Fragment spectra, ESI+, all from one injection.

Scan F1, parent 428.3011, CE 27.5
very strong: 253.146; 116.071 [C5H10NO2+]; 109.101 [C8H13+]; 95.086 [C7H11+]; 93.071 [C7H9+]; 81.071 [C6H9+]; 70.066 [C4H8N+]; 67.055 [C5H7+]. strong: 428.296; 135.117 [C10H15+]; 123.081 [C8H11O+]; 104.956; 91.055 [C7H7+]; 55.055 [C4H7+].
ID: Ion formula probably C23H42NO6+. (p = 0.83).

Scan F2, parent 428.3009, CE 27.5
very strong: 365.232 [C21H33O5+ loss of C2H9NO]; 271.155 [C14H23O5+]; 253.144 [C14H21O4+]; 133.101 [C10H13+]; 107.086 [C8H11+]. strong: 291.196; 271.797; 259.893; 151.112 [C10H15O+]; 109.102 [C8H13+]; 105.070 [C8H9+]; 93.071 [C7H9+]; 91.055 [C7H7+]; 67.055 [C5H7+].
ID: Ion C23H42NO6+, likely [M+NH4]+ of C23H38O6; structure open. (p = 0.78).

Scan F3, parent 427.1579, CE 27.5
very strong: 150.078 [C6H8N5+]. strong: 295.115 [C11H15N6O4+].
ID: [M+H]+ of C16H22N6O8; best candidate, uncertain: CC(O)C(NC(=O)N(C)c1ncnc2c1ncn2C1OC(CO)C(O)C1O)C(=O)O. Likely class: Purine nucleosides. (p = 0.51).
Candidates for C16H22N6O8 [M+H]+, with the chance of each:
  CC(O)C(NC(=O)N(C)c1ncnc2c1ncn2C1OC(CO)C(O)C1O)C(=O)O (0.51)
  none of these (0.49)

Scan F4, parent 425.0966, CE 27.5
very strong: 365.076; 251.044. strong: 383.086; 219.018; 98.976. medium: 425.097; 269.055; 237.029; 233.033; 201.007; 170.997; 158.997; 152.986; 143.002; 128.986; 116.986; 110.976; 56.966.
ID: Reads as calcium adduct ion (CaC14H25O12+). (p = 0.81).

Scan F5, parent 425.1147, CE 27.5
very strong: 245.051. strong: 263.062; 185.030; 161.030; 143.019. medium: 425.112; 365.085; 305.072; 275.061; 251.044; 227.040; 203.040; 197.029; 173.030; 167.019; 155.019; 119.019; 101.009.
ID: Candidate ion formulas, none certain: C20H22N2NaO5S+ 0.14. Neutral losses: C6H10O5 to 263.062, C6H12O6 to 245.051, C12H20O10 to 101.009.

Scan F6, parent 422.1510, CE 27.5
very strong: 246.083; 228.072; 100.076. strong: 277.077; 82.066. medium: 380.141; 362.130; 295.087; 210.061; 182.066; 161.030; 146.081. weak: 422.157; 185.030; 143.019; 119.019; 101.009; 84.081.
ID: Neutral losses: C2H4O2 to 362.130. Small ions: 146.081 C6H12NO3+, 100.076 C5H10NO+, 82.066 C5H8N+.

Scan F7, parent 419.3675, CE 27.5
very strong: 419.367 [C31H47+ (precursor)]; 81.071 [C6H9+]. strong: 307.242 [C23H31+]; 183.117 [C14H15+]; 157.101 [C12H13+]; 95.086 [C7H11+]; 83.086 [C6H11+]; 69.071 [C5H9+]. medium: 225.164 [C17H21+]; 211.149 [C16H19+]; 197.133 [C15H17+]; 155.086 [C12H11+]; 143.086 [C11H11+]; 109.102 [C8H13+]; 97.102 [C7H13+]; 79.055 [C6H7+]; 67.055 [C5H7+]; 55.055 [C4H7+].
ID: Ion formula probably C31H47+. (p = 0.77).

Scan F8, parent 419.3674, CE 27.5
very strong: 419.368 [C31H47+ (precursor)]; 81.071 [C6H9+]. strong: 307.242 [C23H31+]; 183.117 [C14H15+]; 157.101 [C12H13+]; 95.086 [C7H11+]; 83.086 [C6H11+]; 69.071 [C5H9+]; 55.055 [C4H7+]. medium: 225.164 [C17H21+]; 211.148 [C16H19+]; 197.133 [C15H17+]; 155.086 [C12H11+]; 145.101 [C11H13+]; 143.086 [C11H11+]; 97.102 [C7H13+]; 79.055 [C6H7+]; 67.055 [C5H7+].
ID: Ion formula probably C31H47+. (p = 0.77).
